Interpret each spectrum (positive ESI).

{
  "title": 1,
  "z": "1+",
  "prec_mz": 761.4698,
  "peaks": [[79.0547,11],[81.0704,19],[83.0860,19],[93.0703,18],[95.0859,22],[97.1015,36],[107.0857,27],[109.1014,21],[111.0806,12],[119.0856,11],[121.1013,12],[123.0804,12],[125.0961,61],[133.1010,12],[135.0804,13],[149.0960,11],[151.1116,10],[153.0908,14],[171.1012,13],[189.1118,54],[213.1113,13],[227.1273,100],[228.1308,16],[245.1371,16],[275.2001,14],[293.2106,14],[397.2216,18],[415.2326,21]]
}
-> Small ions: 151.1116 C10H15O+, 119.0856 C9H11+, 111.0806 C7H11O+, 109.1014 C8H13+, 107.0857 C8H11+, 97.1015 C7H13+, 95.0859 C7H11+, 93.0703 C7H9+, 83.0860 C6H11+, 81.0704 C6H9+, 79.0547 C6H7+. RT 5.1 min.

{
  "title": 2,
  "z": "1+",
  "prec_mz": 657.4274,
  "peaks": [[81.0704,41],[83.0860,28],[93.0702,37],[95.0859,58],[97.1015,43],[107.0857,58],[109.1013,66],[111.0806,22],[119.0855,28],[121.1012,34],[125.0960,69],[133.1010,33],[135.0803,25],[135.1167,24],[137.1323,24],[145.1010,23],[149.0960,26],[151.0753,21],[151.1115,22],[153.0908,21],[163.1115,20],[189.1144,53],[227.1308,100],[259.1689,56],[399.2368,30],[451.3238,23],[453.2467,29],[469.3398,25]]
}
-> Small ions: 151.1115 C10H15O+, 145.1010 C11H13+, 137.1323 C10H17+, 135.1167 C10H15+, 119.0855 C9H11+, 111.0806 C7H11O+, 109.1013 C8H13+, 107.0857 C8H11+, 97.1015 C7H13+, 95.0859 C7H11+, 93.0702 C7H9+, 83.0860 C6H11+, 81.0704 C6H9+. RT 5.1 min.

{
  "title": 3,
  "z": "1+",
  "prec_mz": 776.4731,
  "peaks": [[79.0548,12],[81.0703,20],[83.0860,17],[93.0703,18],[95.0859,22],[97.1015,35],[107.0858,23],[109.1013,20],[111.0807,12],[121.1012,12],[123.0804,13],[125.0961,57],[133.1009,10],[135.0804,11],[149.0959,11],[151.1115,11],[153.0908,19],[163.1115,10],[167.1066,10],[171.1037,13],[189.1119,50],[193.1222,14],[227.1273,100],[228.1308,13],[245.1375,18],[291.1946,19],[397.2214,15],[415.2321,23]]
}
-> Small ions: 111.0807 C7H11O+, 109.1013 C8H13+, 107.0858 C8H11+, 97.1015 C7H13+, 95.0859 C7H11+, 93.0703 C7H9+, 83.0860 C6H11+, 81.0703 C6H9+, 79.0548 C6H7+. RT 5.2 min.

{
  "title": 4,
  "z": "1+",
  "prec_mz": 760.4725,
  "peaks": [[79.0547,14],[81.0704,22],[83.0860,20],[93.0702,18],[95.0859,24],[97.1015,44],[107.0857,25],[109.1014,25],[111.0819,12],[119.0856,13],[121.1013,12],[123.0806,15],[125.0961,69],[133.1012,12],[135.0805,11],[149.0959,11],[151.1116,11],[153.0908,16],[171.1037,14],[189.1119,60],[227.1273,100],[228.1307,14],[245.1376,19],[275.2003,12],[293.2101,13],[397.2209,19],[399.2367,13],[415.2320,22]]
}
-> Small ions: 151.1116 C10H15O+, 119.0856 C9H11+, 109.1014 C8H13+, 107.0857 C8H11+, 97.1015 C7H13+, 95.0859 C7H11+, 93.0702 C7H9+, 83.0860 C6H11+, 81.0704 C6H9+, 79.0547 C6H7+. RT 5.2 min.

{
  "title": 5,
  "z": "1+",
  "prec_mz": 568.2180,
  "peaks": [[81.0703,3],[85.1016,8,"C6H13+"],[87.0445,9,"C4H7O2+"],[89.0601,33,"C4H9O2+"],[93.0702,4,"C7H9+"],[95.0495,3],[95.0859,4],[97.1015,3],[105.0337,15,"C7H5O+"],[107.0857,3],[109.1013,3],[119.0857,2],[121.0648,10,"C8H9O+"],[125.0960,5],[131.0704,3],[133.0858,20],[147.0803,3],[149.0595,100,"C9H9O2+"],[149.0953,3],[150.0629,11],[165.0908,5,"C10H13O2+"],[177.1120,7,"C8H17O4+"],[189.1116,3],[193.0856,22,"C11H13O3+"],[194.0890,3],[227.1270,3],[247.2051,4,"C17H27O+"],[291.2311,4]]
}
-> Likely formula C30H30O10 ([M+NH4]+, ion C30H34NO10+). Estimated probability 0.87. RT 5.3 min.
Chance of each structure for C30H30O10 [M+NH4]+: O=C(OCCOCCOC(=O)c1ccccc1C(=O)OCCOCCOC(=O)c1ccccc1)c1ccccc1 (in silico) (18%); other (82%)

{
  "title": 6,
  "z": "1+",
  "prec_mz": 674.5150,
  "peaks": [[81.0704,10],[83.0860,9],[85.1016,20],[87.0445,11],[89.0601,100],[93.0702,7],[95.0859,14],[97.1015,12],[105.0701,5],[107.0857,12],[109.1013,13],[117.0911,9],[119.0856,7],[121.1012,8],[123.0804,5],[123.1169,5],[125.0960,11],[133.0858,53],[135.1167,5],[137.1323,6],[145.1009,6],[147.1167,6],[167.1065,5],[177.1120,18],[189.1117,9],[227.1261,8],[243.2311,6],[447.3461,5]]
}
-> Small ions: 147.1167 C11H15+, 145.1009 C11H13+, 137.1323 C10H17+, 135.1167 C10H15+, 123.1169 C9H15+, 119.0856 C9H11+, 117.0911 C6H13O2+, 109.1013 C8H13+, 107.0857 C8H11+, 105.0701 C8H9+, 97.1015 C7H13+, 95.0859 C7H11+, 93.0702 C7H9+, 89.0601 C4H9O2+, 87.0445 C4H7O2+, 85.1016 C6H13+, 83.0860 C6H11+, 81.0704 C6H9+. RT 5.4 min.

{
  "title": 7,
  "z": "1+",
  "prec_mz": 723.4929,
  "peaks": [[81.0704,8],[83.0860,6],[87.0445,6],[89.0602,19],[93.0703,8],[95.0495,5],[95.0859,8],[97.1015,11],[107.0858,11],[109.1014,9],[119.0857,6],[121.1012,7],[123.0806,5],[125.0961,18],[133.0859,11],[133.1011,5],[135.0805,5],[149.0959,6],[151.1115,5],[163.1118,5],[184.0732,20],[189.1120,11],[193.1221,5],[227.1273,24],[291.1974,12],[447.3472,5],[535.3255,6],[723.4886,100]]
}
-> Small ions: 163.1118 C11H15O+, 151.1115 C10H15O+, 119.0857 C9H11+, 109.1014 C8H13+, 107.0858 C8H11+, 97.1015 C7H13+, 95.0859 C7H11+, 95.0495 C6H7O+, 93.0703 C7H9+, 89.0602 C4H9O2+, 87.0445 C4H7O2+, 83.0860 C6H11+, 81.0704 C6H9+. RT 5.4 min.

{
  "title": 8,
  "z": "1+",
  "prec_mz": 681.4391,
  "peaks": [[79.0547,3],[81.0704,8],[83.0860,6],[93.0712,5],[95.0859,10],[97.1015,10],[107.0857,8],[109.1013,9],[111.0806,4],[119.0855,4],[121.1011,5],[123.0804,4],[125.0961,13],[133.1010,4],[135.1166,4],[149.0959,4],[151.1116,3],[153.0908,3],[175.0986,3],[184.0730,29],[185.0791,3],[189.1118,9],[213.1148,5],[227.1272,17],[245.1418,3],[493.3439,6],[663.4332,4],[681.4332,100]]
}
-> Small ions: 151.1116 C10H15O+, 135.1166 C10H15+, 119.0855 C9H11+, 111.0806 C7H11O+, 109.1013 C8H13+, 107.0857 C8H11+, 97.1015 C7H13+, 95.0859 C7H11+, 83.0860 C6H11+, 81.0704 C6H9+, 79.0547 C6H7+. RT 5.5 min.

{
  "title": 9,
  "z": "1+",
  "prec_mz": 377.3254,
  "peaks": [[81.0704,6,"C6H9+"],[83.0860,4,"C6H11+"],[85.1017,21,"C6H13+"],[87.0446,6,"C4H7O2+"],[89.0602,100],[90.0634,5],[93.0703,4],[95.0859,7,"C7H11+"],[97.1016,3],[103.0394,4],[103.0757,3],[107.0705,9,"C4H11O3+"],[107.0870,4],[109.1015,6,"C8H13+"],[119.0870,3],[121.1013,4],[123.1169,3],[125.0961,3],[133.0859,44],[134.0892,3],[147.1171,3],[151.0984,12],[159.1165,3],[177.1121,8],[195.1225,40,"C8H19O5+"],[196.1260,4],[337.2546,3],[377.3292,10,"C21H45O5+ (precursor)"]]
}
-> [M+H]+ of C21H44O5; a weak lead is 2-[2-[2-(2-tridecoxyethoxy)ethoxy]ethoxy]ethanol, CCCCCCCCCCCCCOCCOCCOCCOCCO or something close to it. Class: Organooxygen compounds. Estimated probability 0.60. RT 5.7 min.
Chance of each structure for C21H44O5 [M+H]+: 2-[2-[2-(2-tridecoxyethoxy)ethoxy]ethoxy]ethanol, CCCCCCCCCCCCCOCCOCCOCCOCCO (60%); other (40%)

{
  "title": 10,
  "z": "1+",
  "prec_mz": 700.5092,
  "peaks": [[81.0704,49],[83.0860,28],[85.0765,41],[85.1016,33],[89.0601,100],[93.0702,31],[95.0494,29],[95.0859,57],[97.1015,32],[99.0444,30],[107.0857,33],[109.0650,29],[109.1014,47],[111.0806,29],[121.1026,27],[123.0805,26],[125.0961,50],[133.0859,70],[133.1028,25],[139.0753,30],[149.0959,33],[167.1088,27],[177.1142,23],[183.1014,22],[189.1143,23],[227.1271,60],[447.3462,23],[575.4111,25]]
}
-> Small ions: 111.0806 C7H11O+, 109.1014 C8H13+, 109.0650 C7H9O+, 107.0857 C8H11+, 99.0444 C5H7O2+, 97.1015 C7H13+, 95.0859 C7H11+, 95.0494 C6H7O+, 93.0702 C7H9+, 89.0601 C4H9O2+, 85.1016 C6H13+, 85.0765 C4H9N2+, 83.0860 C6H11+, 81.0704 C6H9+. RT 5.8 min.

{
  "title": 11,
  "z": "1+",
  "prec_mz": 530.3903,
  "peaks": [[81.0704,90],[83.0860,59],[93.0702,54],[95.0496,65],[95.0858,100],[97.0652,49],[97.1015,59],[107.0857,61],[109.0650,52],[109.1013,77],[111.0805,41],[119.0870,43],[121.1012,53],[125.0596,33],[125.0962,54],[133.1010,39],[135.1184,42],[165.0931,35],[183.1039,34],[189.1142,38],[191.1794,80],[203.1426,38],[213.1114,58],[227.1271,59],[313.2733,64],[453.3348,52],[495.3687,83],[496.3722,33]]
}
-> Small ions: 125.0596 C7H9O2+, 111.0805 C7H11O+, 109.1013 C8H13+, 109.0650 C7H9O+, 107.0857 C8H11+, 97.1015 C7H13+, 97.0652 C6H9O+, 95.0858 C7H11+, 95.0496 C6H7O+, 93.0702 C7H9+, 83.0860 C6H11+, 81.0704 C6H9+. RT 5.8 min.

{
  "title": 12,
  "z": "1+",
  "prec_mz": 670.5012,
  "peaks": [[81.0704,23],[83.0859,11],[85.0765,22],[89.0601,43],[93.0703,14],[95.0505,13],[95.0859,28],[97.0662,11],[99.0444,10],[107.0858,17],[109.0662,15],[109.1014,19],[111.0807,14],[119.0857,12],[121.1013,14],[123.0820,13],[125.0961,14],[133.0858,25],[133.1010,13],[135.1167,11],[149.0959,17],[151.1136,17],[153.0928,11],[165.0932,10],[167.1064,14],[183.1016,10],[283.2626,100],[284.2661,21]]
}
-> Small ions: 135.1167 C10H15+, 119.0857 C9H11+, 111.0807 C7H11O+, 109.1014 C8H13+, 107.0858 C8H11+, 99.0444 C5H7O2+, 95.0859 C7H11+, 93.0703 C7H9+, 89.0601 C4H9O2+, 85.0765 C4H9N2+, 83.0859 C6H11+, 81.0704 C6H9+. RT 5.8 min.

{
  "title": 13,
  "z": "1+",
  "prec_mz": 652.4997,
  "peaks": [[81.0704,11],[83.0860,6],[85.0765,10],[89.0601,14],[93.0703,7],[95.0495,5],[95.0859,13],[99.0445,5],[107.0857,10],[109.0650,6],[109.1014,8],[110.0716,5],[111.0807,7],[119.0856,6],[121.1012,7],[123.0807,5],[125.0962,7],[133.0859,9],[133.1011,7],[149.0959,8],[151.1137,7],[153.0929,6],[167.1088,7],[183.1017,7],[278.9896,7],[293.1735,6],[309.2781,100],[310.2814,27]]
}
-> Small ions: 119.0856 C9H11+, 111.0807 C7H11O+, 109.1014 C8H13+, 109.0650 C7H9O+, 107.0857 C8H11+, 99.0445 C5H7O2+, 95.0859 C7H11+, 95.0495 C6H7O+, 93.0703 C7H9+, 89.0601 C4H9O2+, 85.0765 C4H9N2+, 83.0860 C6H11+, 81.0704 C6H9+. RT 5.9 min.

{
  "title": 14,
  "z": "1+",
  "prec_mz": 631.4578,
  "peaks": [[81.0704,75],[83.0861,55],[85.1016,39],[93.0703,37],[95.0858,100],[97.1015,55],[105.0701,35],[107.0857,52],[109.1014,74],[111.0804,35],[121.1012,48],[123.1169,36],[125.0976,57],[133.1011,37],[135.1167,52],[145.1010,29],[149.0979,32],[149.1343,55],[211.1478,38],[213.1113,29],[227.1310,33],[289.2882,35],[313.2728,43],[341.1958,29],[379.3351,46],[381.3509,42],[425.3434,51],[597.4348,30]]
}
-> Small ions: 145.1010 C11H13+, 135.1167 C10H15+, 123.1169 C9H15+, 111.0804 C7H11O+, 109.1014 C8H13+, 107.0857 C8H11+, 105.0701 C8H9+, 97.1015 C7H13+, 95.0858 C7H11+, 93.0703 C7H9+, 85.1016 C6H13+, 83.0861 C6H11+, 81.0704 C6H9+. Tentative formulas, best first: C38H63O7+ 0.26. RT 5.9 min.

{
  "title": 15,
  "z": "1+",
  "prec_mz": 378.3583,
  "peaks": [[81.0704,10,"C6H9+"],[83.0868,7],[85.1016,19,"C6H13+"],[89.0601,100],[90.0641,4],[93.0710,5],[95.0504,4],[95.0859,13,"C7H11+"],[97.1023,6],[107.0713,4],[107.0870,8],[109.1025,11],[111.1181,5],[121.1026,5],[123.1169,10,"C9H15+"],[125.0975,5],[133.0857,27],[133.1026,4],[135.1183,6],[149.1337,4],[151.0963,60,"C6H15O4+"],[152.1013,2],[163.1505,5],[191.1817,2],[337.1065,2],[339.2774,7],[361.2426,3],[361.3307,13,"C21H45O4+"]]
}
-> [M+NH4]+ of C21H44O4; a weak lead is 2-[2-(2-pentadecoxyethoxy)ethoxy]ethanol, CCCCCCCCCCCCCCCOCCOCCOCCO or something close to it. Class: Organooxygen compounds. Estimated probability 0.62. RT 5.9 min.
Chance of each structure for C21H44O4 [M+NH4]+: 2-[2-(2-pentadecoxyethoxy)ethoxy]ethanol, CCCCCCCCCCCCCCCOCCOCCOCCO (62%); other (38%)

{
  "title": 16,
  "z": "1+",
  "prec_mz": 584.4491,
  "peaks": [[81.0704,61,"C6H9+"],[85.0764,31],[85.1017,28,"C6H13+"],[89.0601,74],[93.0702,42,"C7H9+"],[95.0495,34,"C6H7O+"],[95.0859,56,"C7H11+"],[99.0443,29,"C5H7O2+"],[101.0602,25,"C5H9O2+"],[103.0870,35],[107.0857,46,"C8H11+"],[109.0651,36,"C7H9O+"],[109.1014,43,"C8H13+"],[111.0819,39],[112.0874,31],[121.1012,28],[125.0960,30],[133.0858,43],[133.1028,30],[135.0821,27],[149.0960,55],[151.1116,25,"C10H15O+"],[153.0909,100],[167.1064,33,"C10H15O2+"],[183.1012,27,"C10H15O3+"],[195.1012,24,"C11H15O3+"],[209.1167,34,"C12H17O3+"],[409.3389,30]]
}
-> Likely formula C33H58O7 ([M+NH4]+, ion C33H62NO7+). Estimated probability 0.83. RT 6.0 min.

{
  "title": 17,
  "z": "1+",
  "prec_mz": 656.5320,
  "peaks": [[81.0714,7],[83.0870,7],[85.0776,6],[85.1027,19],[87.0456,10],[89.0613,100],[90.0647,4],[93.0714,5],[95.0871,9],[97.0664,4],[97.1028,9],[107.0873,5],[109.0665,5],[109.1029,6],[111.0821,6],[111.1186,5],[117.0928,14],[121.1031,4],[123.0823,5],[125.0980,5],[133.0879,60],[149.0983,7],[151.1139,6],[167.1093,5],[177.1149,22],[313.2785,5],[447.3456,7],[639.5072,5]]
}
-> Ion formula C34H74NO10+; adduct and structure open. A better scan would help confirm this. Some main peaks are unassigned, so the spectrum may be mixed. RT 6.0 min.

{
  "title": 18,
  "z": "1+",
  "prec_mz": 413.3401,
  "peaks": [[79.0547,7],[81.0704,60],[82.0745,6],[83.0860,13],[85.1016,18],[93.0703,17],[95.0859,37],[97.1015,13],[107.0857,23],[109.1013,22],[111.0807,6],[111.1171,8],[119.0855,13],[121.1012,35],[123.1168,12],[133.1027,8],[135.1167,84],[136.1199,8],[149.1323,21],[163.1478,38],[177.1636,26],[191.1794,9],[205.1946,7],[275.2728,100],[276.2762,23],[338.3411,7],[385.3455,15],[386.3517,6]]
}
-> Precursor loses CO to 385.3455. Tentative formulas, best first: C28H45O2+ 0.84. If C28H45O2+: assigned ions: 385.3455 C27H45O+, 275.2728 C20H35+, 205.1946 C15H25+, 191.1794 C14H23+, 177.1636 C13H21+, 163.1478 C12H19+, 149.1323 C11H17+, 135.1167 C10H15+, 123.1168 C9H15+, 119.0855 C9H11+, 111.1171 C8H15+, 111.0807 C7H11O+, 109.1013 C8H13+, 107.0857 C8H11+, 97.1015 C7H13+, 95.0859 C7H11+, 93.0703 C7H9+, 85.1016 C6H13+, 83.0860 C6H11+, 81.0704 C6H9+, 79.0547 C6H7+. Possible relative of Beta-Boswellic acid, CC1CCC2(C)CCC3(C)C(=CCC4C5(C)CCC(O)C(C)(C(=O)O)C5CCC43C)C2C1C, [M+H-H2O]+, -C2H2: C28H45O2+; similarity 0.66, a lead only. RT 6.0 min.

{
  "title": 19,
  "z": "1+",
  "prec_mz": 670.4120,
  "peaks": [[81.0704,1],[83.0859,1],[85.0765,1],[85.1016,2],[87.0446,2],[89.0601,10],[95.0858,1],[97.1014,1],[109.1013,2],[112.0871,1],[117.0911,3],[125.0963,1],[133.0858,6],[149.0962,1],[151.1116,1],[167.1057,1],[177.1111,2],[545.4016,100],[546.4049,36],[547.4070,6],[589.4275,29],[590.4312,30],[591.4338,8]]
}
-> Small ions: 89.0601 C4H9O2+. RT 6.1 min.

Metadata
Source given for the study: drinking fountain
Acquired on: Q Exactive
Preparation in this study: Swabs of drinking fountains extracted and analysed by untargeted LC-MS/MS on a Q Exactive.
Material: drinking fountain swab
Setting: public drinking fountain
Dataset: Wide MS Course Human Habitat Group 5
Keywords: Metabolomics, Meta-metabolimcs
